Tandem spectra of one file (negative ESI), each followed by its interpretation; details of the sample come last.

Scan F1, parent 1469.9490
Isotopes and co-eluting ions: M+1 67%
# up to 8%
103.948, 121.029, 303.233 [C20H31O2-], 433.233, 773.666
# 8 to 33%
277.219 [C18H29O2-], 415.226 [C21H36O6P-]
# over 33%
152.995, 279.233 [C18H31O2-]
What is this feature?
Ion formula probably C83H139O17P2-. Confidence 0.66. Retention 12.9 min.

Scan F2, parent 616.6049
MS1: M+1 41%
# 8 to 33%
53.894, 61.006, 61.009, 112.037, 279.193, 320.371
# over 33%
266.249 [C17H32NO-], 616.604 [C41H78NO2- (precursor)]
What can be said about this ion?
Ion formula probably C41H78NO2-. Another ion of the same compound would help confirm this. Confidence 0.57. Retention 13.0 min.

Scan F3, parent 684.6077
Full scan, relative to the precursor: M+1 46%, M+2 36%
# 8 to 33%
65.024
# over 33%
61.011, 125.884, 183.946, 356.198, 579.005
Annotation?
Ion formula C42H83ClNO3-; adduct and structure open. Another ion of the same compound would help confirm this. Much of the strong signal is not assigned to this ion. Retention 13.0 min.

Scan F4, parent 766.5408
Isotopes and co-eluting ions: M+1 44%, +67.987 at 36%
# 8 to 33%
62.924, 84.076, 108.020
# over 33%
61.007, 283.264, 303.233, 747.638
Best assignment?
Ion formula probably C43H77NO8P-. A better scan would help confirm this. Retention 13.0 min.

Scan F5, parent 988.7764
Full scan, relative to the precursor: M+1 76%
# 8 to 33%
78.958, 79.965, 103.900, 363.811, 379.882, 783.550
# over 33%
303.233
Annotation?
Ion formula probably C59H107NO8P-. A better scan would help confirm this. Retention 13.0 min.

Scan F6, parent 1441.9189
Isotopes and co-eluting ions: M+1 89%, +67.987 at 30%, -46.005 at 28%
# up to 8%
135.055, 203.052, 299.071
# 8 to 33%
140.177, 152.995, 178.874, 251.203 [C16H27O2-], 253.218 [C16H29O2-], 254.762, 277.218 [C18H29O2-], 291.284, 378.036, 415.226, 1323.031, 1441.905 [C79H136NaO17P2- (precursor)]
# over 33%
279.233 [C18H31O2-]
Best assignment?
Ion formula probably C79H136NaO17P2-. Another ion of the same compound would help confirm this. Confidence 0.90. Retention 13.0 min.

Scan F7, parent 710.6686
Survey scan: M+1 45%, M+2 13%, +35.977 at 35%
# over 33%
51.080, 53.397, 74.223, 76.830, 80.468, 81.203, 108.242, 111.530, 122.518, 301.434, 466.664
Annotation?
Ion formula probably C44H88NO5-. A better scan would help confirm this. Much of the strong signal is not assigned to this ion. Retention 13.0 min.

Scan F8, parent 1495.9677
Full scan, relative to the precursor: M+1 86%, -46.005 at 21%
# up to 8%
171.005, 283.243, 327.233, 433.236 [C21H38O7P-], 463.225, 695.471, 743.468, 799.499
# 8 to 33%
415.226 [C21H36O6P-]
# over 33%
152.995, 279.233 [C18H31O2-]
What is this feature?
Ion formula probably C85H141O17P2-. Confidence 0.77. Retention 13.0 min.

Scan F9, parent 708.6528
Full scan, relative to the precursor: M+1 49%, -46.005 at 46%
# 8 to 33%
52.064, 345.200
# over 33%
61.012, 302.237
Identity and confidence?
Ion formula probably C44H86NO5-. Another ion of the same compound would help confirm this. Much of the strong signal is not assigned to this ion. Retention 13.0 min.

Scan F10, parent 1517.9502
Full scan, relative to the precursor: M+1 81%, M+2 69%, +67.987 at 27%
# up to 8%
142.763, 254.946, 283.244, 327.233 [C22H31O2-], 369.122, 561.099, 853.437, 1517.928
# 8 to 33%
152.995, 217.937, 415.226
# over 33%
279.233 [C18H31O2-]
What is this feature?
Likely the lipid CL 76:12 (C85H142O17P2, [M+Na-2H]-). Another ion of the same compound would help confirm this. Confidence 0.72. Retention 13.0 min.

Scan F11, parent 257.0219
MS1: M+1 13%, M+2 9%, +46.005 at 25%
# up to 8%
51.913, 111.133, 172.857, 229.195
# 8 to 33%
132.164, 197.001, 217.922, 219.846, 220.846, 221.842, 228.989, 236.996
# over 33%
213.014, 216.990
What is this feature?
Likely nickel adduct ion: NiC6H16N2O3Cl-. A better scan would help confirm this. Confidence 0.71. Retention 13.0 min.

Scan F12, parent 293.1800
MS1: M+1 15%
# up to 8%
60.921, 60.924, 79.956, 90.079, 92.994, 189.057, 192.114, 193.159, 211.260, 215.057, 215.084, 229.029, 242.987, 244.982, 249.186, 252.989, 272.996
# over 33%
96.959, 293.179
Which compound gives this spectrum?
Ion C14H29O4S-, likely [M-H]- of C14H30O4S; structure open. Retention 13.1 min.

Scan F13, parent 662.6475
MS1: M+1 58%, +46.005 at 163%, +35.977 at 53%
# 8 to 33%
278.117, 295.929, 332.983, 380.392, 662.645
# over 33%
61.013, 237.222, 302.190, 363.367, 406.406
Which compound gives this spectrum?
Ion formula probably C43H84NO3-. Retention 13.1 min.

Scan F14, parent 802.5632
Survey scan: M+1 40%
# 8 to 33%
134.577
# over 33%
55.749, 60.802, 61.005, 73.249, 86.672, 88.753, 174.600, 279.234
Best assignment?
Ion formula C43H81NO10P-; adduct and structure open. A better scan would help confirm this. Much of the strong signal is not assigned to this ion. Retention 13.1 min.

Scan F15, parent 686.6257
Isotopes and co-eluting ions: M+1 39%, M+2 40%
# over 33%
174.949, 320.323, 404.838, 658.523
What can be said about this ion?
Likely inorganic or metal-containing ion. Confidence 0.65. Retention 13.1 min.

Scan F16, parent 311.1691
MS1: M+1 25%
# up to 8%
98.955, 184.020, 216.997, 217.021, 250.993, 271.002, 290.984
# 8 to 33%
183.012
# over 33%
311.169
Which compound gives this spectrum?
Ion formula C17H27O3S-; adduct and structure open. Retention 13.1 min.

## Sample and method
Sample origin: Mus musculus
Instrument: Thermo Q Exactive HF-X Orbitrap
Study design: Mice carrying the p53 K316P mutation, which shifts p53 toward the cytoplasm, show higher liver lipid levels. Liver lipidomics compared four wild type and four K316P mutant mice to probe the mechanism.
Sample: method: reversed phase C18 lipidomics, positive/negative switching; genotype: wild type; extract: water/methanol/MTBE liquid-liquid partition; material: liver; strain: C57BL/6J
Study: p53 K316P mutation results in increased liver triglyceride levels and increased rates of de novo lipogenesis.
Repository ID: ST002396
